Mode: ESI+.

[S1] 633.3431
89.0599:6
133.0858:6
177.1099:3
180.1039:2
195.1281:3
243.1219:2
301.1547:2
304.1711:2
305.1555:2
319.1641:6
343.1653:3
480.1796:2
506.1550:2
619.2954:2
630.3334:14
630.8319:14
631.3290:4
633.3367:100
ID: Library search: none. Formula: undetermined. By mass alone: 133.0858 C6H13O3+, 89.0599 C4H9O2+. Often a marker: 133.0858 (polyethylene glycol unit), 89.0599 (polyethylene glycol unit); isomers are possible. Retention time: 3.8 min.

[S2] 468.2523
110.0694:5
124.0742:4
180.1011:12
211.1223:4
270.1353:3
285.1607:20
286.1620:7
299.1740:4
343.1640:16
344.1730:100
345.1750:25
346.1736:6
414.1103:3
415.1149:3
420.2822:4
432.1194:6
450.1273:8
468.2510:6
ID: Best ion formula, uncertain: C26H34N3O5+. A better scan would help confirm this. Retention time: 3.9 min.
Assigned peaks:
  180.1011 C10H14NO2+
  285.1607 C22H21+
  343.1640 C19H23N2O4+
  346.1736 C18H24N3O4+
  468.2510 precursor

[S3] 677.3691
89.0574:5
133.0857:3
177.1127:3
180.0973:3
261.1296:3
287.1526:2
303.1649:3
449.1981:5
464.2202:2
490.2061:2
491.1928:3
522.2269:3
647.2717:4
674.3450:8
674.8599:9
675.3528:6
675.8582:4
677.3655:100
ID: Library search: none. Formula: undetermined. By mass alone: 133.0857 C6H13O3+. Often a marker: 133.0857 (polyethylene glycol unit); isomers are possible. Retention time: 3.9 min.

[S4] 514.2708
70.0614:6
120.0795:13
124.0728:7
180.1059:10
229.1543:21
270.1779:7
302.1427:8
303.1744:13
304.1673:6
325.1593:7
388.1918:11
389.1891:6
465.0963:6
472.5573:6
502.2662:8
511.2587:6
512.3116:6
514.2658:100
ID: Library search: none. Formula: undetermined. By mass alone: 120.0795 C8H10N+. Often a marker: 120.0795 (phenylalanine immonium); isomers are possible. Retention time: 3.9 min.

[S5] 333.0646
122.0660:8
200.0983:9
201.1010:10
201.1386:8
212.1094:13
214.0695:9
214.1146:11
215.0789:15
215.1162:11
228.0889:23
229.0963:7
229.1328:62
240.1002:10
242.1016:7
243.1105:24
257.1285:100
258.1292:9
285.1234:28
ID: Ion formula C12H14N4NaO4S+; adduct and structure open. This ion alone may not settle the call. Some main peaks are unassigned, so the spectrum may be mixed. Retention time: 3.9 min.

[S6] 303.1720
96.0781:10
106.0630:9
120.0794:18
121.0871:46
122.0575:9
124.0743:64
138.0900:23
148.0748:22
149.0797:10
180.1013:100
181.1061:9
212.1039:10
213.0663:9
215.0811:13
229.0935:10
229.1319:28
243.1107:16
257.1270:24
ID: Likely formula C17H22N2O3 ([M+H]+, ion C17H23N2O3+). Retention time: 3.9 min.
Assigned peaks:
  120.0794 C8H10N+
  121.0871 C8H11N+•
  124.0743 C7H10NO+
  138.0900 C8H12NO+
  148.0748 C9H10NO+
  180.1013 C10H14NO2+
  215.0811 C12H11N2O2+
  229.1319 C14H17N2O+
  243.1107 C14H15N2O2+
  257.1270 C15H17N2O2+

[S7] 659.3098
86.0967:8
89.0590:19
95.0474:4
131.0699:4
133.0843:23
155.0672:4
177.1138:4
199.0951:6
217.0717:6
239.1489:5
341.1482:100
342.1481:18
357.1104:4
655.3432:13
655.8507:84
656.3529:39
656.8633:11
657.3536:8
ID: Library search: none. Formula: undetermined. By mass alone: 89.0590 C4H9O2+, 86.0967 C5H12N+. Often a marker: 89.0590 (polyethylene glycol unit); isomers are possible. Retention time: 3.9 min.

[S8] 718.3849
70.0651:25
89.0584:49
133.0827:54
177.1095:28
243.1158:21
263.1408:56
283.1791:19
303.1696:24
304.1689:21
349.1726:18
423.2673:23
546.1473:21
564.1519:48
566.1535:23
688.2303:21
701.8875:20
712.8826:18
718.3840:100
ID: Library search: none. Formula: undetermined. By mass alone: 89.0584 C4H9O2+, 70.0651 C4H8N+. Often a marker: 89.0584 (polyethylene glycol unit), 70.0651 (proline immonium); isomers are possible. Retention time: 4.0 min.

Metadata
Organism: Homo sapiens
Instrument: maXis
Preparation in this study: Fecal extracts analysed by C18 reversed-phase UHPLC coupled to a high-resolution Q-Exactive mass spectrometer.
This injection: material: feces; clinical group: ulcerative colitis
Dataset: IBD Severity Part 2 Human Samples
